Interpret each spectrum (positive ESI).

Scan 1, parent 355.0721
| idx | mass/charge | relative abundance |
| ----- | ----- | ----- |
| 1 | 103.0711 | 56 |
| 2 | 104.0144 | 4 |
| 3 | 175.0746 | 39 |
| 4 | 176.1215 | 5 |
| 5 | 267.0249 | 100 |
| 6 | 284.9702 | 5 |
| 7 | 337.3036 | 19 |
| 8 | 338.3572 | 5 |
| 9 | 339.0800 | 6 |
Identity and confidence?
Likely siloxane background ion. This scan alone may not settle the call. Observed at 47.6 min.

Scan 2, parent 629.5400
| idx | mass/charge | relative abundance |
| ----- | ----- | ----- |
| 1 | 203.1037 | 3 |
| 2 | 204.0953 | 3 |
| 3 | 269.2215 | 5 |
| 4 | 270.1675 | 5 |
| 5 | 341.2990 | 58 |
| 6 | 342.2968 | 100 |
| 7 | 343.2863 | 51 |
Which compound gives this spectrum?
Best ion formula, uncertain: C41H71O4+. The selected precursor is its M+2 isotope peak. Observed at 47.4 min.

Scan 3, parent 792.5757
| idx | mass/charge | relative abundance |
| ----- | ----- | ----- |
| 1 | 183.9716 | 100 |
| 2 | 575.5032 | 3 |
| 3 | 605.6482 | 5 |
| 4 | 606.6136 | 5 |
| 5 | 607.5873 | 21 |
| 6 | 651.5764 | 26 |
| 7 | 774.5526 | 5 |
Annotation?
Best ion formula, uncertain: C42H83NO10P+. This scan alone may not settle the call. Observed at 48.9 min.

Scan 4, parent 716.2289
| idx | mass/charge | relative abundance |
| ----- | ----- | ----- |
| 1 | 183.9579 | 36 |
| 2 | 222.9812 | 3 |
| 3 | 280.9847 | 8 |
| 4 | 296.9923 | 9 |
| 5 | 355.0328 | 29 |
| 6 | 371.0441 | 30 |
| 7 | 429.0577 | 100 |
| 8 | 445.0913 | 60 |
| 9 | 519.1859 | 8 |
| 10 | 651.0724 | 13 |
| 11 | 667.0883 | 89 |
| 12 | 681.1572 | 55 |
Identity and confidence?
Likely siloxane background ion. This scan alone may not settle the call. Observed at 47.3 min.

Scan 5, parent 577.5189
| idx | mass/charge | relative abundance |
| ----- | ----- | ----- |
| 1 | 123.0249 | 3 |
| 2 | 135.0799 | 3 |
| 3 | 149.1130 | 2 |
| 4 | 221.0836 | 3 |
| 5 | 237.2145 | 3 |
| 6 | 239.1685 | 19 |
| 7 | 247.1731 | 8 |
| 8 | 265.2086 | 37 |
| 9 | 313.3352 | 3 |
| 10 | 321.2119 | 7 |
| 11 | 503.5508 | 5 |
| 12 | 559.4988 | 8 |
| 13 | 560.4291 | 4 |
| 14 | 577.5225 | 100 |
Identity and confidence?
The ion is C37H69O4+. This scan alone may not settle the call. Observed at 48.9 min.

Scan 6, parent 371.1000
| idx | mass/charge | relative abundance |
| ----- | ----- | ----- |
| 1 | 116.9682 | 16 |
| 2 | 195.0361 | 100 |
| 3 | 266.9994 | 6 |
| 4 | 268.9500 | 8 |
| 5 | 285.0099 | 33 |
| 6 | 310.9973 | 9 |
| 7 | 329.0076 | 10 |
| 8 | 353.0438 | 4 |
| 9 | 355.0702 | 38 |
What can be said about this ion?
Likely siloxane background ion. Observed at 48.5 min.

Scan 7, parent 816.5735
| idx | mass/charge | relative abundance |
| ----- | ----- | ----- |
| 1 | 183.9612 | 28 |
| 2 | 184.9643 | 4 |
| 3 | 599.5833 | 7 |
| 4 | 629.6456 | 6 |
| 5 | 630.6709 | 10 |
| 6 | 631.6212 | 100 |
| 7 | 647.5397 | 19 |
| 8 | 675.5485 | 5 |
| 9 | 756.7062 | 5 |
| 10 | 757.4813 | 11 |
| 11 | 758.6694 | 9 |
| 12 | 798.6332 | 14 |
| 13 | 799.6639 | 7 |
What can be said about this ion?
Probably PS 38:2, C44H82NO10P, as [M+H]+. This scan alone may not settle the call. Observed at 48.4 min.
Peak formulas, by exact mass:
647.5397 C37H76O6P+
675.5485 C42H76O4P+

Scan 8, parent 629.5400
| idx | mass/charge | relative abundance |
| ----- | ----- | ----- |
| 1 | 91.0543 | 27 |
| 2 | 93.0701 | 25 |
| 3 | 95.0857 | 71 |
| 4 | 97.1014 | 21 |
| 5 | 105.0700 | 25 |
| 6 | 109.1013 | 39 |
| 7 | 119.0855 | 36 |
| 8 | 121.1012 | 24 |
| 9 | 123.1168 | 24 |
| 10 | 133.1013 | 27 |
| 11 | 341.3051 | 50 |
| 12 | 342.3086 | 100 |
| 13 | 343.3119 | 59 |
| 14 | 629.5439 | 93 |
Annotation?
By mass alone: 133.1013 C10H13+, 123.1168 C9H15+, 121.1012 C9H13+, 119.0855 C9H11+, 109.1013 C8H13+, 105.0700 C8H9+, 97.1014 C7H13+, 95.0857 C7H11+, 93.0701 C7H9+, 91.0543 C7H7+. Observed at 48.5 min.

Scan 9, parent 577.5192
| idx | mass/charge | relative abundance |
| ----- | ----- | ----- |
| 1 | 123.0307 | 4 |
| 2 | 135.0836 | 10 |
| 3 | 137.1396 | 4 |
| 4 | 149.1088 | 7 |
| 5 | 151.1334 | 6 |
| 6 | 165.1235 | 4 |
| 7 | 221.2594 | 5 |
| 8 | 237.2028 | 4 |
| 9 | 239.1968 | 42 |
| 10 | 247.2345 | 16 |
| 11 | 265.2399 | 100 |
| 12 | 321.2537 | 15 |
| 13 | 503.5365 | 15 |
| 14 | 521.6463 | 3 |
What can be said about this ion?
The ion is C37H69O4+. This scan alone may not settle the call. Observed at 47.9 min.

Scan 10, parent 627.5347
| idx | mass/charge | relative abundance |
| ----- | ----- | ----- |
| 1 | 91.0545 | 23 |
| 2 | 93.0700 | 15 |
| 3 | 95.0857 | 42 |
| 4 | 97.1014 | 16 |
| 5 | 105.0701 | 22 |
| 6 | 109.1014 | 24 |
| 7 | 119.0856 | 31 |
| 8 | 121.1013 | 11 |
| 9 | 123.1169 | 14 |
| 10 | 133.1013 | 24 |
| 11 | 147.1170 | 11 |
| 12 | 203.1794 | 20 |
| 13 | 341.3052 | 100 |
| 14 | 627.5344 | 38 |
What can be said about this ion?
Best ion formula, uncertain: C41H71O4+. Observed at 47.9 min.
Peak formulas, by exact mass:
91.0545 C7H7+
93.0700 C7H9+
95.0857 C7H11+
97.1014 C7H13+
105.0701 C8H9+
109.1014 C8H13+
119.0856 C9H11+
121.1013 C9H13+
123.1169 C9H15+
133.1013 C10H13+
147.1170 C11H15+
203.1794 C15H23+
341.3052 C21H41O3+
627.5344 C41H71O4+ precursor

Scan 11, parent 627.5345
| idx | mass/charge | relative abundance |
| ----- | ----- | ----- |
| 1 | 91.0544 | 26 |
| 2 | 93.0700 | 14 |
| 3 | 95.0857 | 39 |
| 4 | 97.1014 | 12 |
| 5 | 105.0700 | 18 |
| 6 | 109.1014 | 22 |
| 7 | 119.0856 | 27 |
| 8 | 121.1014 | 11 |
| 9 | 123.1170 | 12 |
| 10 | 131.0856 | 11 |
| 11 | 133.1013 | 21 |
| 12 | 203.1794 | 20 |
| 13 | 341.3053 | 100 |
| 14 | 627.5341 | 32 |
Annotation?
Best ion formula, uncertain: C41H71O4+. Observed at 48.9 min.
Peak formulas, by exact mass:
91.0544 C7H7+
93.0700 C7H9+
95.0857 C7H11+
97.1014 C7H13+
105.0700 C8H9+
109.1014 C8H13+
119.0856 C9H11+
121.1014 C9H13+
123.1170 C9H15+
131.0856 C10H11+
133.1013 C10H13+
203.1794 C15H23+
341.3053 C21H41O3+
627.5341 C41H71O4+ precursor

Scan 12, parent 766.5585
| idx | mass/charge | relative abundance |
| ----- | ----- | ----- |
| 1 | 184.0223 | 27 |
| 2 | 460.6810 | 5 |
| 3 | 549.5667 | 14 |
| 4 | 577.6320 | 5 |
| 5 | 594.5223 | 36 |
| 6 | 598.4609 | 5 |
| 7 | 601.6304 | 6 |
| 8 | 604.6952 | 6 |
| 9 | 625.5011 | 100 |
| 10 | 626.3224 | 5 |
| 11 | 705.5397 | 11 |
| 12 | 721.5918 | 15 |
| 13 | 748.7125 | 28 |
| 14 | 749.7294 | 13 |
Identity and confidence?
Best ion formula, uncertain: C40H81NO10P+. Observed at 47.7 min.

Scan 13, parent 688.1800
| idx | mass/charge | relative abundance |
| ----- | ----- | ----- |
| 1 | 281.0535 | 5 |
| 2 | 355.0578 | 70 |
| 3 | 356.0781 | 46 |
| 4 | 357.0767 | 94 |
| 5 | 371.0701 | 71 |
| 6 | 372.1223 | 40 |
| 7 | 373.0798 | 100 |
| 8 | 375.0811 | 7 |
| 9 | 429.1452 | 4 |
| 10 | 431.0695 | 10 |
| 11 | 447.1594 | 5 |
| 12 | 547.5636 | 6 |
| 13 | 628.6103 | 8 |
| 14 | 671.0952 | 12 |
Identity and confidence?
Likely siloxane background ion. This scan alone may not settle the call. Observed at 49.2 min.

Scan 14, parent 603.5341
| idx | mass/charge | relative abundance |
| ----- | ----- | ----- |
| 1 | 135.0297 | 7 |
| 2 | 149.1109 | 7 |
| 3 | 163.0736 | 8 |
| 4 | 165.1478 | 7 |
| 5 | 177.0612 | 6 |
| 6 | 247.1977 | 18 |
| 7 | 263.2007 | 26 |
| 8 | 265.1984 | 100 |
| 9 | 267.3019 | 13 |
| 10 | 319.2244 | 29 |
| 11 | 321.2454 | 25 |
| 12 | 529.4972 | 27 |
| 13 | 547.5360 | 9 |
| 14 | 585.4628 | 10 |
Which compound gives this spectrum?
Best ion formula, uncertain: C39H71O4+. Observed at 47.8 min.

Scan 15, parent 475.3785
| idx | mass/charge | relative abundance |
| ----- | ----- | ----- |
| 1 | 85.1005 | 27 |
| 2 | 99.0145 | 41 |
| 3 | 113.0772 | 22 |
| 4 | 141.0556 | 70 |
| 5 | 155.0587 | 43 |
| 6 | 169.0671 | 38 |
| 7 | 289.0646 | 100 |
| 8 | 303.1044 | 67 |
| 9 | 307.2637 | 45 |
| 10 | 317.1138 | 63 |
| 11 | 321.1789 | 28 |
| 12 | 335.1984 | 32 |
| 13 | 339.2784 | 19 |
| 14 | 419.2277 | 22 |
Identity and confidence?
By mass alone: 141.0556 C7H9O3+, 85.1005 C6H13+. Observed at 48.4 min.

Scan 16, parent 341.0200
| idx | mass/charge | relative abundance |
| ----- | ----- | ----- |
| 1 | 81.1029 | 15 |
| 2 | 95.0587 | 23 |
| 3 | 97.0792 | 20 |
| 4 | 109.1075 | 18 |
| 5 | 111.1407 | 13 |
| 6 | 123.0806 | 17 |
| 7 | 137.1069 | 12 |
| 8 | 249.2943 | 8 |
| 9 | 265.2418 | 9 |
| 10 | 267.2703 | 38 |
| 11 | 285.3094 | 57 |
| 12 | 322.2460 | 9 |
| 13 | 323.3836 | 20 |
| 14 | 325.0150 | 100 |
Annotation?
By mass alone: 137.1069 C8H13N2+, 123.0806 C8H11O+. Observed at 47.6 min.

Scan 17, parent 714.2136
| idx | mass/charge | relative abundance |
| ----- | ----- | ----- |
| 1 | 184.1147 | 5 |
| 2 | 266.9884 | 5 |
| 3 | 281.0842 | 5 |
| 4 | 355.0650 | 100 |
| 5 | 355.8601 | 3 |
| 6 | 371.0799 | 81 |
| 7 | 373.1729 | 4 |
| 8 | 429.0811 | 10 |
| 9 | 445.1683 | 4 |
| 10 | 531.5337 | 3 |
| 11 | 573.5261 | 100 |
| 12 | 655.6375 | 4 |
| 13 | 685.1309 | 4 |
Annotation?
Likely siloxane background ion. This scan alone may not settle the call. Observed at 49.2 min.

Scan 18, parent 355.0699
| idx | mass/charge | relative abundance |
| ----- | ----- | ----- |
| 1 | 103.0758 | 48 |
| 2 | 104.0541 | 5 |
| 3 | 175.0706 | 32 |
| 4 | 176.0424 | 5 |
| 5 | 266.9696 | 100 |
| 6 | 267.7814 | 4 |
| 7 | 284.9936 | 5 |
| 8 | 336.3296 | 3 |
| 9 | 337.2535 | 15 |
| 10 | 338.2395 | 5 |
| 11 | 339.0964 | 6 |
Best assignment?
Likely siloxane background ion. This scan alone may not settle the call. Observed at 48.6 min.

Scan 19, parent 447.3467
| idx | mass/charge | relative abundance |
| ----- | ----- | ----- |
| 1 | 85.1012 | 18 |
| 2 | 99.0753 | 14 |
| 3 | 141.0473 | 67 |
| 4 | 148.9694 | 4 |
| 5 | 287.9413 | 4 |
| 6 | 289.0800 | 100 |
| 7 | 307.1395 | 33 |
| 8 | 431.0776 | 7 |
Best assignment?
Best ion formula, uncertain: C28H47O4+. This scan alone may not settle the call. Much of the strong signal is not assigned to this ion. Observed at 49.0 min.

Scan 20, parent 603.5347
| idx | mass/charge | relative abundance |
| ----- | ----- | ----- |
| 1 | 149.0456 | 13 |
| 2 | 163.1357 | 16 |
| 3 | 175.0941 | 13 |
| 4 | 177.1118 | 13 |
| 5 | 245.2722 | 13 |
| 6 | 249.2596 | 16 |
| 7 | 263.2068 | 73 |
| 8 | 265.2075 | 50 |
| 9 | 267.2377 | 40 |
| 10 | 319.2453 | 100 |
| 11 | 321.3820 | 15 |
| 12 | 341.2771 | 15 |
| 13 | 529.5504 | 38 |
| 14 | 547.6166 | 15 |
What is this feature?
The ion is C39H71O4+. This scan alone may not settle the call. Observed at 48.8 min.

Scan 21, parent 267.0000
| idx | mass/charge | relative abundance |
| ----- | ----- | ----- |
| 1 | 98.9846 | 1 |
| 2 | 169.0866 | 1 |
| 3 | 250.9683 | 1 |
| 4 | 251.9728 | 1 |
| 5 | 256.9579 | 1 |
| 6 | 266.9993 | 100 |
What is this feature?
Likely inorganic or metal-containing ion. Observed at 48.4 min.

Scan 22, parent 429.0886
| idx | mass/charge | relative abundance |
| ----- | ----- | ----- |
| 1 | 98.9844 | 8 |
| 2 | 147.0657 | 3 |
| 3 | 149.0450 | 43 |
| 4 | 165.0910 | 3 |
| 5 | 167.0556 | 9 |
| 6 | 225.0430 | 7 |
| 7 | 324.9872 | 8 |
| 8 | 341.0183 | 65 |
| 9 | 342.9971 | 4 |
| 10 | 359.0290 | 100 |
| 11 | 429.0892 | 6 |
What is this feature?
Likely siloxane background ion. Observed at 47.5 min.

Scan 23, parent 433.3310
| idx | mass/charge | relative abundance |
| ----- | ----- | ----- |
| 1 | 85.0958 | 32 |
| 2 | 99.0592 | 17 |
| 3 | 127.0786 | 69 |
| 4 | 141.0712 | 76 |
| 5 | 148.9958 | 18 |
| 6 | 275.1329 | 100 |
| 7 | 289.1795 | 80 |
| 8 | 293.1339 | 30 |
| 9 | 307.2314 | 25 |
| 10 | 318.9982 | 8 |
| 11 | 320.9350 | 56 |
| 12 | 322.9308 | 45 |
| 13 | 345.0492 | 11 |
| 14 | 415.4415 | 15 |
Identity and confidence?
Best ion formula, uncertain: C27H45O4+. Much of the strong signal is not assigned to this ion. Observed at 48.9 min.

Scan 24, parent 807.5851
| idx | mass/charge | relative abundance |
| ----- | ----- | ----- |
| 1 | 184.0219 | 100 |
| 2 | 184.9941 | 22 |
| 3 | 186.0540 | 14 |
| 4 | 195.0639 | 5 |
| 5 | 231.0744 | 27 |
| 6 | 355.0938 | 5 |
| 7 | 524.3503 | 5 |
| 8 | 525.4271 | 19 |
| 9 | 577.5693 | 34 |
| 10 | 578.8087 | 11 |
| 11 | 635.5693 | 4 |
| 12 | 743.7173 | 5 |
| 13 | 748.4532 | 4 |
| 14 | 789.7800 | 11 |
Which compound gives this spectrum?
Best ion formula, uncertain: C42H84N2O10P+. This scan alone may not settle the call. Observed at 47.5 min.

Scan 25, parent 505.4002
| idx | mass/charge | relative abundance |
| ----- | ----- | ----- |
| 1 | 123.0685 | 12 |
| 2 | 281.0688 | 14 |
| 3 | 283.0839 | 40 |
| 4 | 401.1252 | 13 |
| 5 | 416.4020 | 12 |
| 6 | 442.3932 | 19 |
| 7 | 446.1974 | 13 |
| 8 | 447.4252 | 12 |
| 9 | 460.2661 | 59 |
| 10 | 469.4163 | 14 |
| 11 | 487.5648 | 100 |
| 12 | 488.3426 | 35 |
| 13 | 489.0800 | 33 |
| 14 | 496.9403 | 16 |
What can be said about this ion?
Best ion formula, uncertain: C30H53N2O4+. This scan alone may not settle the call. Much of the strong signal is not assigned to this ion. Observed at 47.9 min.

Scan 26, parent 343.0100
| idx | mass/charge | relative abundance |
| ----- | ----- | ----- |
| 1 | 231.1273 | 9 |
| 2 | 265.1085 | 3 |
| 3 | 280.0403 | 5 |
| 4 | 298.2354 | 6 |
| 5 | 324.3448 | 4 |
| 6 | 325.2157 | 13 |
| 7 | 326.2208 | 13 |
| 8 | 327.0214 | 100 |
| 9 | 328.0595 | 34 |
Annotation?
Likely inorganic or metal-containing ion. This scan alone may not settle the call. Observed at 48.0 min.

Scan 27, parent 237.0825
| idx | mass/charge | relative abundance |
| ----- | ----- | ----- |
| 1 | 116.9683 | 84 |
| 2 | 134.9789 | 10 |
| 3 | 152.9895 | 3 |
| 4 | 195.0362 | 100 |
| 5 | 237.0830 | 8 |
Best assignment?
Likely calcium adduct ion: CaC8H21O3S+. Observed at 48.2 min.

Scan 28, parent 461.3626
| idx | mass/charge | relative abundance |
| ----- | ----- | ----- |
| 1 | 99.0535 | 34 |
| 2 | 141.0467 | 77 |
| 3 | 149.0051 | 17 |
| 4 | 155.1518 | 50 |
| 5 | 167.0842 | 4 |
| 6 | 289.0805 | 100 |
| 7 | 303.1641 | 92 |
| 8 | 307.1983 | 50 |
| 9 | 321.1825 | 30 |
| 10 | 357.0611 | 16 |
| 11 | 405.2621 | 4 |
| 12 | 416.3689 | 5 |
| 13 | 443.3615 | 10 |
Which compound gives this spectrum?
Best ion formula, uncertain: C29H49O4+. This scan alone may not settle the call. Much of the strong signal is not assigned to this ion. Observed at 49.1 min.

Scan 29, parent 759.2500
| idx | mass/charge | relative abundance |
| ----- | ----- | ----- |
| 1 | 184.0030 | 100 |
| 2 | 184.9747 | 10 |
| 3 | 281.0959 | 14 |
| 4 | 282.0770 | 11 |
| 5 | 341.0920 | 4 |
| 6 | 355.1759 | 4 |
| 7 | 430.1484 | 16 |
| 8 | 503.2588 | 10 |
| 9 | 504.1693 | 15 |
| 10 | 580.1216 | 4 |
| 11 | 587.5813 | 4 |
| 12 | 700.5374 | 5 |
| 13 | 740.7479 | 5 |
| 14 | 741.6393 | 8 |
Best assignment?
Candidate ion formulas, none certain: C38H47O12S2+, score 0.42. Observed at 47.4 min.

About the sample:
Organism or sample type: Mus musculus
Acquired on: LTQ Orbitrap Velos
Study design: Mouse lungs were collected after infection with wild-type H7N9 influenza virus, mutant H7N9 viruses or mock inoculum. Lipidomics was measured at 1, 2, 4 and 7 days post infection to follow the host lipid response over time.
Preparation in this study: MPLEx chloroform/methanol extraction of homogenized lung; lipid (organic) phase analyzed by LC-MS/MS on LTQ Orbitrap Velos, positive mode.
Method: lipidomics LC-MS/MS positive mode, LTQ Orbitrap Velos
Time: 7 days
Material: lung
Study: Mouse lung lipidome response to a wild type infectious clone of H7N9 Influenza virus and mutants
Tags: omics, lipidomics, H7N9
